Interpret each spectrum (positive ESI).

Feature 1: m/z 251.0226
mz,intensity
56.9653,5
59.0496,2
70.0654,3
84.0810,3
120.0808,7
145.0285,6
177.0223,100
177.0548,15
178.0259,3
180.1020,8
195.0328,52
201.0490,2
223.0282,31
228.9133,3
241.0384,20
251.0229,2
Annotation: Probably not a sample metabolite as such: calcium adduct ion, CaC10H11O5+. Retention time: 2.3 min.

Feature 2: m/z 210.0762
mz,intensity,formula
57.0340,9,C3H5O+
87.0441,6,C4H7O2+
108.0443,5,C6H6NO+
110.0598,6,C6H8NO+
136.0393,78,C7H6NO2+
144.9614,2,
154.0499,10,C7H8NO3+ from *Nc1ccc(O)c(C(=O)O)c1
164.0705,5,C9H10NO2+
166.0863,5,C9H12NO2+
192.0655,95,C10H10NO3+
192.1018,4,
193.0689,5,
210.0762,100,precursor
Annotation: [M+H]+ of C10H11NO4, probably 2-hydroxy-5-(propanoylamino)benzoic acid, CCC(=O)Nc1ccc(O)c(C(=O)O)c1. Likely class: Benzene and substituted derivatives. Retention time: 2.4 min.
Structure candidates for C10H11NO4 [M+H]+, most likely first: 2-hydroxy-5-(propanoylamino)benzoic acid, CCC(=O)Nc1ccc(O)c(C(=O)O)c1: 0.75; 5-amino-2-hydroxy-3-propanoylbenzoic acid, CCC(=O)c1cc(N)cc(C(=O)O)c1O: 0.05; not listed: 0.20

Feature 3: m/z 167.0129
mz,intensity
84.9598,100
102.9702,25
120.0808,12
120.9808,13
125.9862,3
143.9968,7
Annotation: Probably not a sample metabolite as such: calcium adduct ion, CaC5H7N2O2+. Retention time: 2.4 min.

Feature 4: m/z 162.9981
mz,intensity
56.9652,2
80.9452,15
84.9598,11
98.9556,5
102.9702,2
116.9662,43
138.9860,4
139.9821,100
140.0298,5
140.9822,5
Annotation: Likely inorganic or metal-containing ion. Retention time: 2.4 min.

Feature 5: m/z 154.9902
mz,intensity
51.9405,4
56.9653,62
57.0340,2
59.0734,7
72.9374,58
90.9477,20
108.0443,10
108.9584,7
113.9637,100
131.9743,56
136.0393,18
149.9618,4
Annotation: Likely inorganic or metal-containing ion. Retention time: 2.4 min.

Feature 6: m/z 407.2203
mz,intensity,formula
60.0812,12,C3H10N+
70.0655,18,C4H8N+
72.0810,16,C4H10N+
84.0808,13,C5H10N+
85.0285,100,C4H5O2+
86.0967,16,C5H12N+
116.0703,4,
125.0962,22,C8H13O+
129.1022,4,
130.0863,8,C6H12NO2+
143.1064,7,C8H15O2+
144.1019,11,C7H14NO2+
187.1446,2,
227.1282,40,C12H19O4+
271.2031,3,
323.1953,8,C17H27N2O4+
379.2339,3,
407.2229,87,precursor
Annotation: Likely formula C18H34N2O6S ([M+H]+, ion C18H35N2O6S+). Retention time: 2.4 min.
Structure candidates for C18H34N2O6S [M+H]+, most likely first: CCCCCC(CC(=O)OC(CC(=O)[O-])C[N+](C)(C)C)SCC(N)C(=O)O (in silico): 0.19; not listed: 0.81

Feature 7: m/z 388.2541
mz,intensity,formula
87.0441,4,
89.0597,100,C4H9O2+
90.0630,3,
107.0703,2,
133.0859,58,C6H13O3+
134.0893,2,
177.1121,16,C8H17O4+
283.1750,3,
327.2007,2,
371.2275,16,C16H35O9+
372.2308,2,
Annotation: [M+NH4]+ of C16H34O9; best candidate, uncertain: Octaethylene glycol, OCCOCCOCCOCCOCCOCCOCCOCCO. Likely class: Organooxygen compounds. Retention time: 2.4 min.
Structure candidates for C16H34O9 [M+NH4]+, most likely first: Octaethylene glycol, OCCOCCOCCOCCOCCOCCOCCOCCO: 0.52; not listed: 0.48

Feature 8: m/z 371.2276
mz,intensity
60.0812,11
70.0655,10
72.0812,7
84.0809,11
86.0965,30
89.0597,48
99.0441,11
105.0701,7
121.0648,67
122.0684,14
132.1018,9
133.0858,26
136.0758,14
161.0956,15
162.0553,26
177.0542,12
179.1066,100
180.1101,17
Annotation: By mass alone: 136.0758 C8H10NO+, 133.0858 C6H13O3+, 132.1018 C6H14NO2+, 121.0648 C8H9O+, 105.0701 C8H9+, 99.0441 C5H7O2+, 89.0597 C4H9O2+, 86.0965 C5H12N+, 84.0809 C5H10N+, 72.0812 C4H10N+, 70.0655 C4H8N+, 60.0812 C3H10N+. Retention time: 2.5 min.

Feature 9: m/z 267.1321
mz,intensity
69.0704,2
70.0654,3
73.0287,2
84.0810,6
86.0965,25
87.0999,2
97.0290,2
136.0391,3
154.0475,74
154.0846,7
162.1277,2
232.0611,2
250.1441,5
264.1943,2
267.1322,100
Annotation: By mass alone: 86.0965 C5H12N+, 84.0810 C5H10N+. Retention time: 2.5 min.

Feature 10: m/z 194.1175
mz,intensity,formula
58.0656,15,C3H8N+
89.0598,7,
107.0493,2,
133.0648,1,
135.0440,53,C8H7O2+
136.0475,2,
150.1279,1,
194.1175,100,precursor
Annotation: [M]+ of C11H16NO2; best candidate, uncertain: (4-carboxyphenyl)methyl-trimethylazanium, C[N+](C)(C)Cc1ccc(C(=O)O)cc1. Retention time: 2.5 min.
Structure candidates for C11H16NO2 [M]+, most likely first: (4-carboxyphenyl)methyl-trimethylazanium, C[N+](C)(C)Cc1ccc(C(=O)O)cc1: 0.57; (3-carboxyphenyl)methyl-trimethylazanium, C[N+](C)(C)Cc1cccc(C(=O)O)c1: 0.06; not listed: 0.37

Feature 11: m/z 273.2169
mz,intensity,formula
64.9825,4,
69.0701,8,C5H9+
70.0654,23,C4H8N+
76.0657,5,
84.0444,5,C4H6NO+
84.0807,8,C5H10N+
86.0965,100,C5H12N+
116.0700,5,C5H10NO2+
170.1518,5,
177.1388,7,C11H17N2+
204.9333,11,
213.1124,29,
232.1189,6,
232.9280,42,
237.1964,11,C14H25N2O+
246.1128,23,
250.9386,29,
273.2172,78,precursor
Annotation: Likely formula C14H28N2O3 ([M+H]+, ion C14H29N2O3+). This scan alone may not settle the call. Retention time: 2.5 min.

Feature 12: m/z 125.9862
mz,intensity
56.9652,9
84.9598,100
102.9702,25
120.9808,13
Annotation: Probably not a sample metabolite as such: calcium adduct ion, CaC3H4NO2+. Retention time: 2.5 min.

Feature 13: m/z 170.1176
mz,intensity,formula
55.0547,23,C4H7+
58.0656,24,C3H8N+
67.0546,18,C5H7+
72.0447,47,C3H6NO+
72.0810,85,C4H10N+
79.0544,28,C6H7+
83.0856,38,C6H11+
88.9526,100,
89.0710,69,
97.1010,54,C7H13+
106.9630,26,
107.0855,47,C8H11+
124.1120,26,C8H14N+
125.0960,53,C8H13O+
135.0801,25,C9H11O+
142.1225,19,C8H16NO+
153.0908,16,C9H13O2+
170.1174,38,precursor
Annotation: Composition C9H16NO2+; not identified further. Retention time: 2.5 min.

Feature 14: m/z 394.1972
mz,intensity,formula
70.0654,48,C4H8N+
72.0810,33,C4H10N+
81.0338,6,C5H5O+
84.0810,41,C5H10N+
86.0965,100,C5H12N+
116.0706,14,C5H10NO2+
120.0804,23,C8H10N+
129.1019,7,C6H13N2O+
136.0751,7,C8H10NO+
166.0862,14,C9H12NO2+
183.1146,7,
201.1224,24,
203.8959,6,
213.1082,5,C6H17N2O6+
213.1291,7,
229.1183,28,C10H17N2O4+
281.1136,12,C13H17N2O5+
358.7388,6,
Annotation: Likely formula C19H27N3O6 ([M+H]+, ion C19H28N3O6+). Retention time: 2.6 min.
Structure candidates for C19H27N3O6 [M+H]+, most likely first: Ile-Asp-Phe, CCC(C)C(N)C(=O)NC(CC(=O)O)C(=O)NC(Cc1ccccc1)C(=O)O: 0.20; Leu-Asp-Phe, CC(C)CC(N)C(=O)NC(CC(=O)O)C(=O)NC(Cc1ccccc1)C(=O)O: 0.11; not listed: 0.69

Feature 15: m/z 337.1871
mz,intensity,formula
70.0654,4,C4H8N+
72.0811,5,C4H10N+
84.0809,4,
114.1025,14,C5H12N3+
115.0865,5,C5H11N2O+
119.0492,4,
120.0806,9,C8H10N+
130.0500,6,C5H8NO3+
131.1290,5,C5H15N4+
144.1019,11,C7H14NO2+
147.0445,4,C9H7O2+
157.1087,4,
175.0391,26,C10H7O3+
178.0863,4,C10H12NO2+
207.0653,100,C11H11O4+
208.0687,5,
320.1603,6,C16H22N3O4+
337.1866,64,precursor
Annotation: [M+H]+ of C16H24N4O4; probably Sinapoylagmatine, COc1cc(C=CC(=O)NCCCCN=C(N)N)cc(OC)c1O or a near isomer. Likely class: Cinnamic acids and derivatives. Retention time: 2.6 min.
Structure candidates for C16H24N4O4 [M+H]+, most likely first: Sinapoylagmatine, COc1cc(C=CC(=O)NCCCCN=C(N)N)cc(OC)c1O: 0.33; not listed: 0.67

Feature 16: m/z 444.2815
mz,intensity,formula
70.0653,44,C4H8N+
72.0810,58,C4H10N+
86.0965,100,C5H12N+
89.0710,7,C3H9N2O+
116.0704,18,C5H10NO2+
183.0763,8,C8H11N2O3+
198.1904,4,
199.1807,48,C11H23N2O+
200.1025,30,C8H14N3O3+
201.1241,6,C9H17N2O3+
203.0705,13,C12H11O3+
213.0865,4,
215.1390,5,C10H19N2O3+
219.1344,23,C9H19N2O4+
227.1752,43,C12H23N2O2+
229.1550,18,C11H21N2O3+
230.1594,4,
245.1864,4,C12H25N2O3+
Annotation: Best ion formula, uncertain: C20H38N5O6+. Retention time: 2.6 min.

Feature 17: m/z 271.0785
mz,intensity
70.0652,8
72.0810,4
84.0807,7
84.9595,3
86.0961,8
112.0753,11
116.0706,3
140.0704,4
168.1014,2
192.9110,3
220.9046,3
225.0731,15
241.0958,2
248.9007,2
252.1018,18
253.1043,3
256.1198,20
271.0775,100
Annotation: Losses from the precursor: CH2O2 to 225.0731. By mass alone: 140.0704 C7H10NO2+, 116.0706 C5H10NO2+, 84.0807 C5H10N+, 70.0652 C4H8N+. Retention time: 2.6 min.

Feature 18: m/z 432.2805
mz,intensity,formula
87.0441,5,C4H7O2+
89.0597,100,C4H9O2+ from *CCOCCO
90.0631,2,
107.0703,2,
133.0859,62,C6H13O3+ from *CCOCCOCCO
134.0892,3,
177.1121,16,C8H17O4+ from *CCOCCOCCOCCO
221.1387,2,
415.2540,12,C18H39O10+
Annotation: [M+NH4]+ of C18H38O10, probably Nonaethylene glycol, OCCOCCOCCOCCOCCOCCOCCOCCOCCO. Likely class: Organooxygen compounds. Retention time: 2.6 min.
Structure candidates for C18H38O10 [M+NH4]+, most likely first: Nonaethylene glycol, OCCOCCOCCOCCOCCOCCOCCOCCOCCO: 0.88; not listed: 0.12

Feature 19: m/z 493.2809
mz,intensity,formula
84.0809,9,C5H10N+
98.0964,18,C6H12N+
100.0756,12,C5H10NO+
112.1120,10,C7H14N+
119.0492,17,C8H7O+
120.0570,12,C8H8O+•
129.1386,7,C7H17N2+
155.1178,39,C8H15N2O+
212.1756,6,C11H22N3O+
214.1909,8,C11H24N3O+
229.2024,16,C11H25N4O+
251.0700,24,C16H11O3+
265.0856,56,C17H13O3+
266.0887,6,
322.1436,5,C20H20NO3+
450.2400,5,C26H32N3O4+
464.2541,10,C27H34N3O4+
493.2809,100,precursor
Annotation: [M+H]+ of C28H36N4O4; a weak lead is O=C1C2c3cc(ccc3OC2c2ccc(O)cc2)C2CC(O)=NCCCN1CCCCNCCCN2 or something close to it. Likely class: 2-arylbenzofuran flavonoids. Retention time: 2.6 min.
Structure candidates for C28H36N4O4 [M+H]+, most likely first: O=C1C2c3cc(ccc3OC2c2ccc(O)cc2)C2CC(O)=NCCCN1CCCCNCCCN2: 0.35; O=C1CC2NCCCNCCCCN(CCCN1)C(=O)C=Cc1ccc(O)c(c1)Oc1ccc2cc1: 0.12; O=C1CC2NCCCNCCCCN(CCCN1)C(=O)C1c3c(cccc32)OC1c1ccc(O)cc1: 0.11; O=C1CC2NCCCCNCCCN(CCCN1)C(=O)C1c3cc2ccc3OC1c1ccc(O)cc1: 0.06; not listed: 0.36

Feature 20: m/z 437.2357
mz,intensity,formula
52.9966,1,
70.0653,16,C4H8N+
72.0810,7,C4H10N+
84.0808,11,C5H10N+
86.0964,8,C5H12N+
95.0481,2,C4H5N3+•
98.0966,3,C6H12N+
110.0716,2,C5H8N3+
116.0708,3,C5H10NO2+
120.0808,2,C8H10N+
171.9662,2,
220.1083,2,C11H14N3O2+
375.1417,2,
437.2359,100,precursor
Annotation: Best ion formula, uncertain: C19H34N4NaO6+. This ion alone may not settle the call. Retention time: 2.6 min.

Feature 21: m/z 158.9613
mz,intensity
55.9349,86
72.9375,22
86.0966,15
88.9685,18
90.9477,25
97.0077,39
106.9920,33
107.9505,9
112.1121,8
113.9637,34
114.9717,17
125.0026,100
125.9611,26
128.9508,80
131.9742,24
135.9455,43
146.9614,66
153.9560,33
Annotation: Likely inorganic or metal-containing ion. Retention time: 2.6 min.

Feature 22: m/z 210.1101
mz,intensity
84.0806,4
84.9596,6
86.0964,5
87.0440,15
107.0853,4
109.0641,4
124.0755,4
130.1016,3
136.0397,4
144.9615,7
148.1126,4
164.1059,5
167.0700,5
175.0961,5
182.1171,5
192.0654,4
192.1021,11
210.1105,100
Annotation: Composition C9H17NNaO3+; not identified further. This ion alone may not settle the call. Retention time: 2.7 min.

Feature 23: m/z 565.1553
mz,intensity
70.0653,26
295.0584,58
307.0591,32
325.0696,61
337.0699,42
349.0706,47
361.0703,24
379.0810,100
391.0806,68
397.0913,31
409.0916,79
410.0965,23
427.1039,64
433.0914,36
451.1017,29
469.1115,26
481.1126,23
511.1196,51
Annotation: Ranked ion formulas (unconfirmed): C27H25N4O10+ (94% of fragment height). By mass alone: 70.0653 C4H8N+. Retention time: 2.7 min.

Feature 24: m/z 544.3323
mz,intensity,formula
69.0337,10,C4H5O+
70.0653,25,
72.0810,7,
83.0491,9,C5H7O+
86.0964,19,
87.0440,42,C4H7O2+
89.0597,100,C4H9O2+
99.0441,40,C5H7O2+
111.0444,41,C6H7O2+
133.0858,60,C6H13O3+
155.0701,23,C8H11O3+
175.0970,7,C8H15O4+
177.0548,7,C10H9O3+
177.1125,6,C8H17O4+
195.1225,7,C8H19O5+
275.8601,5,
492.4041,6,
499.2761,44,C22H43O12+
Annotation: Best ion formula, uncertain: C24H50NO12+. Retention time: 2.7 min.

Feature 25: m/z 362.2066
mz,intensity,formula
70.0654,73,C4H8N+
72.0810,47,C4H10N+
81.0703,6,C6H9+
84.0809,45,C5H10N+
86.0966,32,C5H12N+
104.0528,6,
106.0494,17,C3H8NO3+
110.1026,6,
116.0707,79,C5H10NO2+
120.0808,100,C8H10N+
167.0660,6,
203.1207,10,
215.1391,37,C10H19N2O3+
219.1500,43,C13H19N2O+
247.1454,6,
291.1475,5,
331.9733,6,
362.2081,19,precursor
Annotation: [M+H]+ of C19H27N3O4; a weak lead is Val-Phe-Pro, CC(C)C(N)C(=O)NC(Cc1ccccc1)C(=O)N1CCCC1C(=O)O or something close to it. Retention time: 2.7 min.
Structure candidates for C19H27N3O4 [M+H]+, most likely first: Val-Phe-Pro, CC(C)C(N)C(=O)NC(Cc1ccccc1)C(=O)N1CCCC1C(=O)O: 0.54; Phe-Val-Pro, CC(C)C(NC(=O)C(N)Cc1ccccc1)C(=O)N1CCCC1C(=O)O: 0.04; not listed: 0.42

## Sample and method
Source: Homo sapiens
MS platform: Q Exactive
Preparation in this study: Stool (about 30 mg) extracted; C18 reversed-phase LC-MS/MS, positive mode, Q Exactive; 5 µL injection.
Sample metadata: method: C18 reversed-phase, positive mode, Q Exactive; clinical group: inflammatory bowel disease; material: feces
Data set: SEED - Hyperbaric
